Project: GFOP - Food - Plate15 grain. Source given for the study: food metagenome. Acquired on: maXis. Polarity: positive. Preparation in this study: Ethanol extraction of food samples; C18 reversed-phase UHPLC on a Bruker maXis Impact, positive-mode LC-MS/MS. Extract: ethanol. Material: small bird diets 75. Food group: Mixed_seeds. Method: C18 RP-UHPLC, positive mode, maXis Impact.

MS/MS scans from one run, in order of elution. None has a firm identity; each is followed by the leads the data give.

{"spectrum_id": "S1", "precursor": 337.1873, "retention_time_s": 199, "msms": [[337.1865, 82, "C16H25N4O4+ precursor"], [278.1385, 28], [208.0688, 93], [207.0652, 1000, "C11H11O4+"], [179.0693, 24], [176.0421, 51], [175.0391, 545, "C10H7O3+"], [148.0484, 23], [147.0434, 149, "C9H7O2+"], [131.1281, 43, "C5H15N4+"], [119.0487, 80, "C8H7O+"], [114.1030, 33]]}
-> [M+H]+ of C16H24N4O4; best candidate, uncertain: Sinapoylagmatine, COc1cc(C=CC(=O)NCCCCN=C(N)N)cc(OC)c1O.
Chance of each structure for C16H24N4O4 [M+H]+: Sinapoylagmatine, COc1cc(C=CC(=O)NCCCCN=C(N)N)cc(OC)c1O (0.66) | none of these (0.34)

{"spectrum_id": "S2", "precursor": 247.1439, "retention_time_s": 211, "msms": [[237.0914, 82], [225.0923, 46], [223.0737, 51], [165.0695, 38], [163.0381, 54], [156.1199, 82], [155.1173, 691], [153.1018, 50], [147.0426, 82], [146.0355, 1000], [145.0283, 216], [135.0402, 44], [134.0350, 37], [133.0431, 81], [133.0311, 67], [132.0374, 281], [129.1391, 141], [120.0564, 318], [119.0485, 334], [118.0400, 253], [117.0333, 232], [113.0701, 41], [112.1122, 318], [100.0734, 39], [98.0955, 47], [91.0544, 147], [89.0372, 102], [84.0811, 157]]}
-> Formula candidates: C14H19N2O2+ (64% of fragment height). Under C14H19N2O2+: fragments: 155.1173 C8H15N2O+, 153.1018 C8H13N2O+, 145.0283 C9H5O2+, 119.0485 C8H7O+, 117.0333 C8H5O+, 113.0701 C5H9N2O+, 112.1122 C7H14N+, 98.0955 C6H12N+, 91.0544 C7H7+, 84.0811 C5H10N+.

{"spectrum_id": "S3", "precursor": 412.2093, "retention_time_s": 211, "msms": [[412.2081, 167, "C17H35NO8P+ precursor"], [394.1956, 33], [255.0652, 103], [229.1435, 61, "C12H21O4+"], [185.0758, 80], [184.0728, 1000, "C5H15NO4P+"], [124.9995, 102, "C2H6O4P+"], [109.1006, 32], [104.1069, 219, "C5H14NO+"], [86.0960, 54, "C5H12N+"]]}
-> A weak lead: LPC 9:1;O, C17H34NO8P, [M+H]+.

{"spectrum_id": "S4", "precursor": 587.1373, "retention_time_s": 213, "msms": [[587.1378, 1000, "C26H28NaO14+ precursor"], [571.1366, 65], [570.1295, 246], [569.1273, 920, "C26H26NaO13+ (H2O lost)"], [552.1193, 71], [551.1174, 256], [534.1145, 43], [533.1069, 121], [529.1264, 29], [528.1200, 59], [527.1146, 128, "C24H24NaO12+ (C2H4O2 lost)"], [521.1025, 37], [510.1022, 32], [509.1014, 61, "C24H22NaO11+ (C2H6O3 lost)"], [501.0749, 33], [498.1126, 73], [497.1038, 253], [480.0980, 34], [479.0954, 138], [471.0607, 29], [467.0979, 144], [461.0841, 35], [459.0620, 29], [449.0860, 106], [437.0826, 54, "C21H18NaO9+"], [431.0782, 36], [429.0477, 42, "C20H13O11+"], [427.1068, 32]]}
-> [M+Na]+ of C26H28O14; best candidate, uncertain: Schaftoside, O=c1cc(-c2ccc(O)cc2)oc2c(C3OCC(O)C(O)C3O)c(O)c(C3OC(CO)C(O)C(O)C3O)c(O)c12.
Chance of each structure for C26H28O14 [M+Na]+: Schaftoside, O=c1cc(-c2ccc(O)cc2)oc2c(C3OCC(O)C(O)C3O)c(O)c(C3OC(CO)C(O)C(O)C3O)c(O)c12 (0.59) | Isoschaftoside, O=c1cc(-c2ccc(O)cc2)oc2c(C3OC(CO)C(O)C(O)C3O)c(O)c(C3OCC(O)C(O)C3O)c(O)c12 (0.11) | COc1ccc(-c2cc(=O)c3c(O)c(C4OCC(O)C(O)C4O)c(O)c(C4OCC(O)C(O)C4O)c3o2)cc1O (0.03) | none of these (0.27)

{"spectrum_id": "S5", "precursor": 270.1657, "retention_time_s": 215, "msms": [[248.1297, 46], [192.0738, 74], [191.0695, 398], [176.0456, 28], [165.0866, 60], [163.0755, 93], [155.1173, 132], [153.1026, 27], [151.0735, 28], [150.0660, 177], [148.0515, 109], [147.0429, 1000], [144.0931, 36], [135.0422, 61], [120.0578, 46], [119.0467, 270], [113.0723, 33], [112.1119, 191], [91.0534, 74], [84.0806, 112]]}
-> By mass alone: 112.1119 C7H14N+, 84.0806 C5H10N+.

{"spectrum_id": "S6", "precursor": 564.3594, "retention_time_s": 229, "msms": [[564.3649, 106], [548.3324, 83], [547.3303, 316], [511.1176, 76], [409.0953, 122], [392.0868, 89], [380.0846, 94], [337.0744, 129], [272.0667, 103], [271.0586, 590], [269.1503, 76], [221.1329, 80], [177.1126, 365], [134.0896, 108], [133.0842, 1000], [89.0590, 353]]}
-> Ion formula C24H54NO13+; adduct and structure open. A better scan would help confirm this.

{"spectrum_id": "S7", "precursor": 793.1967, "retention_time_s": 236, "msms": [[793.1968, 1000, "C37H38NaO18+ precursor"], [777.1876, 84], [776.1887, 228], [775.1862, 589, "C37H36NaO17+ (H2O lost)"], [758.1773, 58], [757.1751, 189], [733.1732, 59, "C35H34NaO16+ (C2H4O2 lost)"], [703.1584, 51, "C34H32NaO15+ (C3H6O3 lost)"], [587.1351, 97], [570.1304, 67, "C26H27NaO13+•"], [569.1215, 280], [552.1168, 52], [551.1169, 115], [509.0936, 40], [497.1101, 56], [491.0971, 60], [479.0984, 42], [449.0809, 40, "C22H18NaO9+"], [425.0796, 44], [391.0846, 45], [207.0653, 99, "C11H11O4+"], [190.0506, 40], [175.0393, 40, "C10H7O3+"], [147.0493, 40]]}
-> Tentatively COc1cc(C=CC(=O)OC2C(c3c(O)c(C4OC(CO)C(O)C(O)C4O)c4oc(-c5ccc(O)cc5)cc(=O)c4c3O)OCC(O)C2O)cc(OC)c1O or a related isomer (C37H38O18, [M+Na]+).

{"spectrum_id": "S8", "precursor": 696.4390, "retention_time_s": 242, "msms": [[696.4301, 206, "C30H66NO16+ precursor"], [680.4133, 65], [679.4113, 252, "C30H63O16+ (NH3 lost)"], [354.2147, 36], [309.1906, 43, "C14H29O7+"], [221.1379, 104, "C10H21O5+"], [178.1162, 82], [177.1125, 555, "C8H17O4+"], [175.0959, 45, "C8H15O4+"], [134.0891, 102], [133.0851, 1000, "C6H13O3+"], [131.0673, 109], [90.0655, 35], [89.0599, 397, "C4H9O2+"], [87.0431, 45, "C4H7O2+"]]}
-> Likely HO-PEG15-OH, OCCOCCOCCOCCOCCOCCOCCOCCOCCOCCOCCOCCOCCOCCOCCO (C30H62O16, [M+NH4]+).
Chance of each structure for C30H62O16 [M+NH4]+: HO-PEG15-OH, OCCOCCOCCOCCOCCOCCOCCOCCOCCOCCOCCOCCOCCOCCOCCO (0.75) | none of these (0.25)

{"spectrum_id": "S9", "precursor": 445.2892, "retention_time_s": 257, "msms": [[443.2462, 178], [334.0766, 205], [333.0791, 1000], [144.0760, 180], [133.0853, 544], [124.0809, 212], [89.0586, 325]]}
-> By mass alone: 144.0760 C5H10N3O2+, 89.0586 C4H9O2+.

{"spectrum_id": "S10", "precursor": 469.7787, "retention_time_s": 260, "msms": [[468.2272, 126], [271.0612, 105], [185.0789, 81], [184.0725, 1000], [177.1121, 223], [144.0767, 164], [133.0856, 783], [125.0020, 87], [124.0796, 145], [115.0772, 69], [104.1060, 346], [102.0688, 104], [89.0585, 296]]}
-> By mass alone: 104.1060 C5H14NO+, 89.0585 C4H9O2+.

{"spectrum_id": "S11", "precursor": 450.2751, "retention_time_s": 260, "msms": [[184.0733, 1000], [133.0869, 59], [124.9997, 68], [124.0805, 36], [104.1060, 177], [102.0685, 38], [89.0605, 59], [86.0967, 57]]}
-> By mass alone: 104.1060 C5H14NO+, 89.0605 C4H9O2+, 86.0967 C5H12N+.

{"spectrum_id": "S12", "precursor": 452.2410, "retention_time_s": 262, "msms": [[452.2434, 172, "C20H39NO8P+ precursor"], [434.2276, 46, "C20H37NO7P+ (H2O lost)"], [307.1702, 28], [269.1735, 33], [258.1073, 30], [185.0768, 53], [184.0734, 1000, "C5H15NO4P+"], [147.0435, 73, "C9H7O2+"], [140.0676, 58], [124.9993, 102, "C2H6O4P+"], [107.0841, 22], [104.1073, 159, "C5H14NO+"], [86.0968, 41, "C5H12N+"]]}
-> A weak lead: LPC 12:2;O, C20H38NO8P, [M+H]+.

{"spectrum_id": "S13", "precursor": 570.3411, "retention_time_s": 273, "msms": [[570.3414, 238, "C26H53NO10P+ precursor"], [553.3323, 53], [552.3284, 172, "C26H51NO9P+ (H2O lost)"], [535.3252, 42], [534.3176, 107, "C26H49NO8P+ (2 H2O lost)"], [516.3085, 48, "C26H47NO7P+ (3 H2O lost)"], [515.1720, 42], [453.2464, 25], [452.2399, 113, "C20H39NO8P+"], [413.2139, 25], [412.2082, 123, "C17H35NO8P+"], [258.1104, 37], [185.0753, 57], [184.0729, 1000, "C5H15NO4P+"], [124.9978, 23], [104.1071, 296, "C5H14NO+"], [86.0968, 23]]}
-> A weak lead: LPC 18:1;O3, C26H52NO10P, [M+H]+.

{"spectrum_id": "S14", "precursor": 350.1166, "retention_time_s": 275, "msms": [[333.0892, 73, "C16H17N2O4S+ (NH3 lost)"], [305.0932, 66, "C15H17N2O3S+ (CH3NO lost)"], [259.0703, 110, "C13H11N2O4+ (C3H9NS lost)"], [213.0676, 68, "C9H13N2O2S+"], [201.0636, 87], [191.0825, 47, "C10H11N2O2+"], [189.0687, 186], [187.0535, 58], [174.0563, 91], [173.0722, 87], [164.0697, 65, "C9H10NO2+"], [162.0369, 56, "C9H8NS+"], [161.0448, 88], [160.0428, 1000, "C6H10NO2S+"], [146.0612, 89], [142.0310, 63, "C6H8NOS+"], [118.0619, 159, "C3H8N3O2+"], [115.0418, 43], [114.0371, 571, "C5H8NS+"], [106.0652, 417, "C7H8N+"], [87.0269, 61, "C4H7S+"]]}
-> Likely Ampicillin, CC1(C)SC2C(NC(=O)C(N)c3ccccc3)C(=O)N2C1C(=O)O or a close isomer (C16H19N3O4S, [M+H]+).
Chance of each structure for C16H19N3O4S [M+H]+: Ampicillin, CC1(C)SC2C(NC(=O)C(N)c3ccccc3)C(=O)N2C1C(=O)O (0.90) | none of these (0.10)

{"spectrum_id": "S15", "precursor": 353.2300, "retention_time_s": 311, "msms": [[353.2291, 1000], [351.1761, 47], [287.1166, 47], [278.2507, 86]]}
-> Best ion formula, uncertain: C18H34NaO5+. A better scan would help confirm this.

{"spectrum_id": "S16", "precursor": 552.3304, "retention_time_s": 323, "msms": [[552.3306, 154, "C26H51NO9P+ precursor"], [534.3208, 80, "C26H49NO8P+ (H2O lost)"], [516.3121, 33], [452.2412, 35], [412.2114, 36], [412.1666, 25], [258.1131, 31], [185.0768, 33], [184.0737, 1000, "C5H15NO4P+"], [124.9988, 52, "C2H6O4P+"], [104.1072, 172, "C5H14NO+"], [86.0984, 28]]}
-> A weak lead: LPC 18:2;O2, C26H50NO9P, [M+H]+.

{"spectrum_id": "S17", "precursor": 550.3134, "retention_time_s": 334, "msms": [[550.3132, 383, "C26H49NO9P+ precursor"], [532.3051, 49, "C26H47NO8P+ (H2O lost)"], [185.0739, 88], [184.0724, 1000, "C5H15NO4P+"], [184.0427, 54], [125.0006, 50, "C2H6O4P+"], [104.1067, 228, "C5H14NO+"], [86.0953, 54, "C5H12N+"]]}
-> Ion C26H49NO9P+, likely [M+H]+ of C26H48NO9P; structure open.

{"spectrum_id": "S18", "precursor": 512.3357, "retention_time_s": 353, "msms": [[512.3359, 243, "C24H51NO8P+ precursor"], [494.3264, 52, "C24H49NO7P+ (H2O lost)"], [311.2584, 40], [258.1106, 32], [185.0767, 71], [184.0733, 1000, "C5H15NO4P+"], [124.9995, 74, "C2H6O4P+"], [104.1068, 241, "C5H14NO+"], [86.0970, 35]]}
-> Best ion formula, uncertain: C24H51NO8P+. This spectrum alone may not be enough to confirm it.

{"spectrum_id": "S19", "precursor": 538.3508, "retention_time_s": 353, "msms": [[538.3514, 247, "C26H53NO8P+ precursor"], [520.3404, 61, "C26H51NO7P+ (H2O lost)"], [518.3264, 56], [337.2732, 29], [185.0764, 70], [184.0734, 1000, "C5H15NO4P+"], [125.0015, 46], [104.1069, 239, "C5H14NO+"], [86.0975, 37]]}
-> Probably LPC 18:1;O, C26H52NO8P, as [M+H]+.
